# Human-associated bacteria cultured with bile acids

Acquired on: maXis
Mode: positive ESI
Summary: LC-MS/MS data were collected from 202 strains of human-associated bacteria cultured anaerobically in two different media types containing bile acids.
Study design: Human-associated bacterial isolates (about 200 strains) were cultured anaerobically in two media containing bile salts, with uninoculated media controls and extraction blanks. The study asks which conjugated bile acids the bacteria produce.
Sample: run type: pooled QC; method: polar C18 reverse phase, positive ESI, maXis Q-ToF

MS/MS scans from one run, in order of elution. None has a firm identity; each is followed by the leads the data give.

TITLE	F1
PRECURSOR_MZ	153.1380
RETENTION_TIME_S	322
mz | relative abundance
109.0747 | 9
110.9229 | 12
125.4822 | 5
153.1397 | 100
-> Ion formula probably C9H17N2+. This scan alone may not settle the call.

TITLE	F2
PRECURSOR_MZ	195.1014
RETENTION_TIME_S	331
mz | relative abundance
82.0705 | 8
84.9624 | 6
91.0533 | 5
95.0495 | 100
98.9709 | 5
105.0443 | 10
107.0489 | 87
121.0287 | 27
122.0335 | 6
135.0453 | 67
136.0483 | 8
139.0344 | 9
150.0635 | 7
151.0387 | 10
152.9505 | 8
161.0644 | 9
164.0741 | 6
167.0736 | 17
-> Ion C11H15O3+, likely [M+H]+ of C11H14O3; structure open. This scan alone may not settle the call.
Assigned peaks: 151.0387: C8H7O3+ (C3H8 lost); 121.0287: C7H5O2+ (C4H10O lost); 107.0489: C7H7O+ (C4H8O2 lost); 95.0495: C6H7O+; 91.0533: C7H7+

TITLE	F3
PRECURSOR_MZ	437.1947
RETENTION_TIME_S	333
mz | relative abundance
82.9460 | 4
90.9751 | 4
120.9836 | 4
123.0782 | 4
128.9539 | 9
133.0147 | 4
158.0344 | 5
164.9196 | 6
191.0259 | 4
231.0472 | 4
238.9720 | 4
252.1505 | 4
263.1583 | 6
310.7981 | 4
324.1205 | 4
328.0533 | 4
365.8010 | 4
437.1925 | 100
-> Ion formula probably C24H30NaO6+. This scan alone may not settle the call.

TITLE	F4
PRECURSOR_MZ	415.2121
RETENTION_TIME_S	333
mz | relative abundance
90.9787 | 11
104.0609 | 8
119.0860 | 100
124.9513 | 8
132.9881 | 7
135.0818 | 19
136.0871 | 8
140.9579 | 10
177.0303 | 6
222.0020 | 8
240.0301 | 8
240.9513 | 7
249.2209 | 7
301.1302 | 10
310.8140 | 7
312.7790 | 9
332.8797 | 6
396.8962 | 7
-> Ion C24H31O6+, likely [M+H]+ of C24H30O6; structure open. This scan alone may not settle the call.
Candidates for C24H32O7 [M+H-H2O]+, with the chance of each: COCC(Cc1ccc(OC)c(OC)c1)C(COC)Cc1cc(OC)c2c(c1)OCO2 (0.14); something else (0.86)
Assigned peaks: 119.0860: C9H11+

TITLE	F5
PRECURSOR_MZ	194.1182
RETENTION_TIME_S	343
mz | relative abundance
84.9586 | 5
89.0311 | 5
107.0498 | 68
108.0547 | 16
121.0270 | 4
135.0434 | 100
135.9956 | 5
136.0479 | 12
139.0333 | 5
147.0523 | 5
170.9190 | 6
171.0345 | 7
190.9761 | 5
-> Ion formula probably C11H16NO2+. This scan alone may not settle the call.
Assigned peaks: 135.0434: C8H7O2+ (C3H9N lost); 107.0498: C7H7O+ (C4H9NO lost)

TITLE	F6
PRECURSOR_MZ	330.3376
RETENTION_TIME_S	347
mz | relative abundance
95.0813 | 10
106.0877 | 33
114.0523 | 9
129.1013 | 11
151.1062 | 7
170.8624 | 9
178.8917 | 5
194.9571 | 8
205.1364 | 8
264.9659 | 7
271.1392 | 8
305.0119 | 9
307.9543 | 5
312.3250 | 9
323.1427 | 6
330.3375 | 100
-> Ion formula probably C20H44NO2+.

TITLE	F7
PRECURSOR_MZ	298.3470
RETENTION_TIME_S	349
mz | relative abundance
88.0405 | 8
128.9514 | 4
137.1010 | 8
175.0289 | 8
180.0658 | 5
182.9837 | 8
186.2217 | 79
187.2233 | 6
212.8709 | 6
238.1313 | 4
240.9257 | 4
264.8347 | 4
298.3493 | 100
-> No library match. Ranked ion formulas (unconfirmed): C20H44N+ (score 0.10, explains 25%).

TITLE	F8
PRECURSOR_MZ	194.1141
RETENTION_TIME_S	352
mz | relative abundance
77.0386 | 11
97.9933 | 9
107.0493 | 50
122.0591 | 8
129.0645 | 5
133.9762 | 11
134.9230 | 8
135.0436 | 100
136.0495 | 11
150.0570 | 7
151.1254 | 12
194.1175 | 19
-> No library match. No formula scored well.

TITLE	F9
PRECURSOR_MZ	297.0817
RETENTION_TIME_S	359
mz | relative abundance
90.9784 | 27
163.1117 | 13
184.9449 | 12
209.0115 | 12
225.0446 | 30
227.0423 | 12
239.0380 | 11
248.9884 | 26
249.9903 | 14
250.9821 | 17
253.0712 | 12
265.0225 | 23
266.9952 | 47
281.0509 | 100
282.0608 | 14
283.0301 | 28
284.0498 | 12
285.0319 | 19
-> Likely siloxane background ion. This scan alone may not settle the call.

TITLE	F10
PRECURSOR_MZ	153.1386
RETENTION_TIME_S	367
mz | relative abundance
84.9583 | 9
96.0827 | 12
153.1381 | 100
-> Composition C9H17N2+; not identified further. This scan alone may not settle the call.

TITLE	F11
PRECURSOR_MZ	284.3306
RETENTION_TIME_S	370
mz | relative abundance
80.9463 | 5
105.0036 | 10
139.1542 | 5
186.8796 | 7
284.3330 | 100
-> Ion formula probably C19H42N+.

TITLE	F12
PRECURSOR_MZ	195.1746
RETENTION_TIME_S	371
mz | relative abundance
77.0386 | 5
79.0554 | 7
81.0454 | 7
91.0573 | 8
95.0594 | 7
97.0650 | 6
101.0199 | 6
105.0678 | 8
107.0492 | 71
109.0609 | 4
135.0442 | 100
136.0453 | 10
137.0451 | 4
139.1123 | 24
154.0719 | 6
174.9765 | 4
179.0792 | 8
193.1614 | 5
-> Ion C13H23O+, likely [M+H]+ of C13H22O; structure open. Much of the strong signal is not assigned to this ion.

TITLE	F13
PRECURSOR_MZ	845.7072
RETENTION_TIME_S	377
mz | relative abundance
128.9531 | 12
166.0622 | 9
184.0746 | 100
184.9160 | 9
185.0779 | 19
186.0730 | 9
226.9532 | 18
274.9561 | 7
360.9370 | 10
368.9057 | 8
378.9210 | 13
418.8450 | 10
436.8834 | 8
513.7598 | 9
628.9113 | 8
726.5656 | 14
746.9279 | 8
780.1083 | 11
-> Likely the lipid PC O-40:2 (C48H94NO7P, [M+NH4]+). This scan alone may not settle the call.
Assigned peaks: 184.0746: C12H10NO+; 166.0622: C5H13NO3P+

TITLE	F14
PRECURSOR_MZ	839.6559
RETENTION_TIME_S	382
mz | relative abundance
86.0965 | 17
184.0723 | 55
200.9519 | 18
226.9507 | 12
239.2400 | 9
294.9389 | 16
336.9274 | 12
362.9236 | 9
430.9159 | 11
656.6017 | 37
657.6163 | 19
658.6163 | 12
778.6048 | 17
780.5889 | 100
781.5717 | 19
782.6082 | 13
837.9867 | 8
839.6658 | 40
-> A weak lead: SM 41:1;O3, C46H93N2O7P, [M+Na]+. This scan alone may not settle the call.
Assigned peaks: 839.6658: C46H93N2NaO7P+ (precursor); 780.5889: C43H84NNaO7P+ (C3H9N lost); 778.6048: C44H86NNaO6P+ (C2H7NO lost); 86.0965: C5H12N+

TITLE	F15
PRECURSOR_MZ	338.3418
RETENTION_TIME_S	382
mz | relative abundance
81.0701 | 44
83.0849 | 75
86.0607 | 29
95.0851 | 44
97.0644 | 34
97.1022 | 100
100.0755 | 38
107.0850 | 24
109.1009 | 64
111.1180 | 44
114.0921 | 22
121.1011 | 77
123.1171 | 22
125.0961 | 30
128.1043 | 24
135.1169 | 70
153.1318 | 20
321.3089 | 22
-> Ion C22H44NO+, likely [M+H]+ of C22H43NO; structure open. Class: Fatty Acyls.
Assigned peaks: 135.1169: C10H15+; 125.0961: C8H13O+; 123.1171: C9H15+; 121.1011: C9H13+; 114.0921: C6H12NO+; 109.1009: C8H13+; 107.0850: C8H11+; 100.0755: C5H10NO+; 97.1022: C7H13+; 97.0644: C6H9O+; 95.0851: C7H11+; 86.0607: C4H8NO+; 83.0849: C6H11+; 81.0701: C6H9+

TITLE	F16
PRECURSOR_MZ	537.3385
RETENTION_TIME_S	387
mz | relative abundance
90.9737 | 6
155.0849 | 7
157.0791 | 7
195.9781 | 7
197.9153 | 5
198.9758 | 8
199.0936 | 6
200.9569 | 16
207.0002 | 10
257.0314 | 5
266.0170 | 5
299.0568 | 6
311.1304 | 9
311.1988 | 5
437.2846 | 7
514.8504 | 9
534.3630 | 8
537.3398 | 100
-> Ion formula probably C28H50NaO8+. This scan alone may not settle the call.

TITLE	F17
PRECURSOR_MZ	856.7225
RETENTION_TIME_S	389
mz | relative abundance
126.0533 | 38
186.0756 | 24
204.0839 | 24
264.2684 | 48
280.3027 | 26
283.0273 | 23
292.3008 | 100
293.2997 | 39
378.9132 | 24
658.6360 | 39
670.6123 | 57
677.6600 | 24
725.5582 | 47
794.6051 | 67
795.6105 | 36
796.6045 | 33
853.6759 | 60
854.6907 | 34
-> A weak lead: HexCer 44:0;O4, C50H99NO10, [M+H-H2O]+.

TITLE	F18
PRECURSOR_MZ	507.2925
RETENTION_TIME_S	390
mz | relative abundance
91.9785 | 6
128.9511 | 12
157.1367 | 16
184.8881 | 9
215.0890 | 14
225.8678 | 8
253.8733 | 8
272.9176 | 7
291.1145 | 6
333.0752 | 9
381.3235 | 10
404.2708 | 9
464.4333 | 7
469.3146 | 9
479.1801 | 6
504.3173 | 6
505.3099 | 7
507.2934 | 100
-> Ion formula probably C26H44NaO8+. This scan alone may not settle the call.

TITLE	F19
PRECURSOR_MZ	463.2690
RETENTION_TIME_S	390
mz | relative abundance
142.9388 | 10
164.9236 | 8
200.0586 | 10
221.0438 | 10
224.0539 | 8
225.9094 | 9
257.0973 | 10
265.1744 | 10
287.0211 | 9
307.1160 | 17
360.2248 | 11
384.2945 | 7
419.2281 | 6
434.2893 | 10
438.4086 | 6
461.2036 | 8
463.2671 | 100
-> Ion formula probably C24H40NaO7+. This scan alone may not settle the call.

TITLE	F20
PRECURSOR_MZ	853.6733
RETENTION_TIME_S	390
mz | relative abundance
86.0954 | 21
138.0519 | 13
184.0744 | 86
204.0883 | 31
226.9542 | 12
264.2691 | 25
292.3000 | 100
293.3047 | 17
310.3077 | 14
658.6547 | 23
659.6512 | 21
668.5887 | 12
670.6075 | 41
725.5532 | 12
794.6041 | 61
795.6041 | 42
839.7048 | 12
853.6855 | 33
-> A weak lead: SM 42:1;O3, C47H95N2O7P, [M+Na]+. This scan alone may not settle the call.
Assigned peaks: 853.6855: C47H95N2NaO7P+ (precursor); 794.6041: C44H86NNaO7P+ (C3H9N lost); 725.5532: C39H79N2NaO6P+; 292.3000: C20H38N+; 264.2691: C18H34N+; 138.0519: C5H9NNaO2+; 86.0954: C5H12N+

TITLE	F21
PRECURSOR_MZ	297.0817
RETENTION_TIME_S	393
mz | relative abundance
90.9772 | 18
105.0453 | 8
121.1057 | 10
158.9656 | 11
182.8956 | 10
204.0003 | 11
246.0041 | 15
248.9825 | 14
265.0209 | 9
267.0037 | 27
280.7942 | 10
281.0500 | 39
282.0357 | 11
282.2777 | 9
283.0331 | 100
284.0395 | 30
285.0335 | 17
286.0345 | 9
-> Likely siloxane background ion. This scan alone may not settle the call.

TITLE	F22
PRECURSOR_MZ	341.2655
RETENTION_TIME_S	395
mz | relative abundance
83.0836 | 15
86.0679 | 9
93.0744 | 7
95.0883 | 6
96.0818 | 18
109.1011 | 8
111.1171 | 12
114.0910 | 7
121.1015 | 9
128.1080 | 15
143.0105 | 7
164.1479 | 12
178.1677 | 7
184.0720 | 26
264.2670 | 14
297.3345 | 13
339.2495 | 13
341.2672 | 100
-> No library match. No formula scored well. Low-mass fragments fit 121.1015 C9H13+, 111.1171 C8H15+, 109.1011 C8H13+.

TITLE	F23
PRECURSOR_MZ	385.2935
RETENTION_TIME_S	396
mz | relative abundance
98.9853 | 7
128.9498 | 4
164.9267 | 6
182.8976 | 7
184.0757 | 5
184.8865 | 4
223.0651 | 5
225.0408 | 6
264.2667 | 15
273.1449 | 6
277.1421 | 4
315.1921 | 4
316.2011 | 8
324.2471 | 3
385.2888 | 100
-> Likely siloxane background ion. This scan alone may not settle the call.

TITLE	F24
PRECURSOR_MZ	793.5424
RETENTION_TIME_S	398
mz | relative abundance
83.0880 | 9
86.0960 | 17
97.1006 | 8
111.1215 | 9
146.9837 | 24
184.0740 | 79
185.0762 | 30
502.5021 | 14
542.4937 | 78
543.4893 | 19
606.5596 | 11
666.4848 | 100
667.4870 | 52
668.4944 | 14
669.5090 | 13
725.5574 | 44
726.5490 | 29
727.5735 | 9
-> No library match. No formula scored well. Low-mass fragments fit 97.1006 C7H13+, 86.0960 C5H12N+.

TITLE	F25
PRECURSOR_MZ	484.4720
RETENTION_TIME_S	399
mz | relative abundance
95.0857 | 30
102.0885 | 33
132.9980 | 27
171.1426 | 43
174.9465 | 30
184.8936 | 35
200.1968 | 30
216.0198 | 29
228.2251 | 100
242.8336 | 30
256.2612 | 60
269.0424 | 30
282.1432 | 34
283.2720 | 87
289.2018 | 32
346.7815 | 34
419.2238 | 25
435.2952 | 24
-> Ion formula probably C30H62NO3+. This scan alone may not settle the call. Much of the strong signal is not assigned to this ion.
